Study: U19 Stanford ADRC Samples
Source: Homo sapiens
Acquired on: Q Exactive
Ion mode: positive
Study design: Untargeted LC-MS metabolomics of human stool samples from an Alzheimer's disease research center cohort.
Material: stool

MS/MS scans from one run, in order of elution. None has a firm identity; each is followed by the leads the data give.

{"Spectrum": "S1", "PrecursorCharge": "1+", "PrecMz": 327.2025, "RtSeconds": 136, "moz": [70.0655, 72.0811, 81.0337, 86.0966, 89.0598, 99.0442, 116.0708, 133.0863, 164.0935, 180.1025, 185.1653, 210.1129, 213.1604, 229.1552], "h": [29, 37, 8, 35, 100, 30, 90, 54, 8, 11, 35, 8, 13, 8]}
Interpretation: Low-mass fragments fit 164.0935 C7H10N5+, 133.0863 C6H13O3+, 116.0708 C5H10NO2+, 99.0442 C5H7O2+, 89.0598 C4H9O2+, 86.0966 C5H12N+, 81.0337 C5H5O+, 72.0811 C4H10N+, 70.0655 C4H8N+. Commonly read as 133.0863 (polyethylene glycol unit), 89.0598 (polyethylene glycol unit), 86.0966 (leucine or isoleucine immonium), though other structures fit. Formula candidates: C15H27N4O4+ 0.17. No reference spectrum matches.

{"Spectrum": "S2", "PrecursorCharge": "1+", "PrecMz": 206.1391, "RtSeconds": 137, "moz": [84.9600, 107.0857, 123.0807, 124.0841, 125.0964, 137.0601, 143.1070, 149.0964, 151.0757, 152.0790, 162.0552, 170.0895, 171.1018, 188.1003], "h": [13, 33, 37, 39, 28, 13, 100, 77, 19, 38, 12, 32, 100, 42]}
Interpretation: Ion C9H20NO4+, likely [M+NH4]+ of C9H16O4; structure open.

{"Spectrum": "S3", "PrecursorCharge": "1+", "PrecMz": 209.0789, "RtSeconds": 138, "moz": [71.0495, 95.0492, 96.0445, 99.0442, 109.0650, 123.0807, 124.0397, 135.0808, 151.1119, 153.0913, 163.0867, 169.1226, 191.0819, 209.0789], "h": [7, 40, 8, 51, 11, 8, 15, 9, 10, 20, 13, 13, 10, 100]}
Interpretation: Low-mass fragments fit 123.0807 C8H11O+, 109.0650 C7H9O+, 99.0442 C5H7O2+, 95.0492 C6H7O+, 71.0495 C4H7O+. No formula scored well. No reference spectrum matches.

{"Spectrum": "S4", "PrecursorCharge": "1+", "PrecMz": 183.1385, "RtSeconds": 138, "moz": [71.0495, 93.0700, 95.0856, 97.0649, 99.0442, 99.0806, 113.9639, 123.0807, 125.0600, 131.9747, 137.0965, 141.9590, 155.1069, 165.0913], "h": [15, 15, 19, 30, 63, 14, 100, 28, 28, 19, 26, 21, 16, 23], "ann": ["C4H7O+ (C7H12O lost)", "C7H9+ (C4H10O2 lost)", "C7H11+ (C4H8O2 lost)", "C6H9O+ (C5H10O lost)", "C5H7O2+ (C6H12 lost)", "C6H11O+ (C5H8O lost)", "", "C8H11O+ (C3H8O lost)", "C7H9O2+ (C4H10 lost)", "", "C9H13O+ (C2H6O lost)", "", "C9H15O2+ (C2H4 lost)", ""]}
Interpretation: Composition C11H19O2+; not identified further. This ion alone may not settle the call.

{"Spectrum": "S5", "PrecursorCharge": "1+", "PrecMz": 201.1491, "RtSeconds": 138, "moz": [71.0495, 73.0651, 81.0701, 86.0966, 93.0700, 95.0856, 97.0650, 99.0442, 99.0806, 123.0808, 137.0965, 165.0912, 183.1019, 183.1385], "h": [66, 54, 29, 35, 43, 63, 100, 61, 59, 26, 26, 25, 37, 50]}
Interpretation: Precursor loses H2O to 183.1385. Low-mass fragments fit 99.0806 C6H11O+, 99.0442 C5H7O2+, 97.0650 C6H9O+, 95.0856 C7H11+, 81.0701 C6H9+, 73.0651 C4H9O+, 71.0495 C4H7O+. No formula scored well. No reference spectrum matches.

{"Spectrum": "S6", "PrecursorCharge": "1+", "PrecMz": 274.2016, "RtSeconds": 138, "moz": [95.0493, 99.0442, 109.0651, 135.0808, 151.1121, 153.0913, 154.0945, 169.1225, 193.1230, 211.1333, 212.1368, 228.1597, 229.1436, 274.2014], "h": [47, 34, 22, 9, 18, 100, 9, 18, 9, 77, 11, 9, 8, 15], "ann": ["C6H7O+ (C8H21NO3 lost)", "C5H7O2+ (C9H21NO2 lost)", "C7H9O+ (C7H19NO3 lost)", "C9H11O+ (C5H17NO3 lost)", "", "", "", "C10H17O2+ (C4H11NO2 lost)", "C12H17O2+ (C2H11NO2 lost)", "C12H19O3+ (C2H9NO lost)", "", "C12H22NO3+ (C2H6O lost)", "C12H21O4+ (C2H7N lost)", "C14H28NO4+ (precursor)"]}
Interpretation: Ion formula probably C14H28NO4+.

{"Spectrum": "S7", "PrecursorCharge": "1+", "PrecMz": 244.0972, "RtSeconds": 139, "moz": [86.0966, 95.0492, 96.0445, 99.0442, 103.0544, 107.0493, 109.0650, 123.0807, 131.0495, 151.1120, 153.0912, 169.1225, 211.1332, 244.0970], "h": [96, 19, 60, 29, 43, 21, 13, 9, 52, 12, 20, 14, 22, 100], "ann": ["", "C6H7O+ (C8H7NO2 lost)", "C5H6NO+ (C9H8O2 lost)", "C5H7O2+ (C9H7NO lost)", "C8H7+ (C6H7NO3 lost)", "C7H7O+ (C7H7NO2 lost)", "C7H9O+ (C7H5NO2 lost)", "C8H11O+ (C6H3NO2 lost)", "C9H7O+ (C5H7NO2 lost)", "", "", "", "", "C14H14NO3+ (precursor)"]}
Interpretation: Ion formula probably C14H14NO3+.
Possible structures for C14H14NO3 [M]+ (probability): 2-(3-hydroxypyridin-1-ium-1-yl)-3-phenylpropanoate, O=C(O)C(Cc1ccccc1)[n+]1cccc(O)c1, p=0.38; other, p=0.62

{"Spectrum": "S8", "PrecursorCharge": "1+", "PrecMz": 266.1751, "RtSeconds": 141, "moz": [99.0440, 101.0598, 122.0714, 123.0805, 136.0761, 203.1184, 204.1388, 209.1176, 219.1130, 231.1129, 248.1280, 249.1235, 249.1486, 266.1752], "h": [5, 8, 5, 5, 6, 10, 11, 16, 12, 13, 6, 10, 9, 100], "ann": ["C5H7O2+ (C10H17NO lost)", "C5H9O2+ (C10H15NO lost)", "", "C8H11O+ (C7H13NO2 lost)", "", "", "C13H18NO+ (C2H6O2 lost)", "C12H17O3+ (C3H7N lost)", "", "", "", "", "C15H21O3+ (NH3 lost)", "C15H24NO3+ (precursor)"]}
Interpretation: Ion formula probably C15H24NO3+.
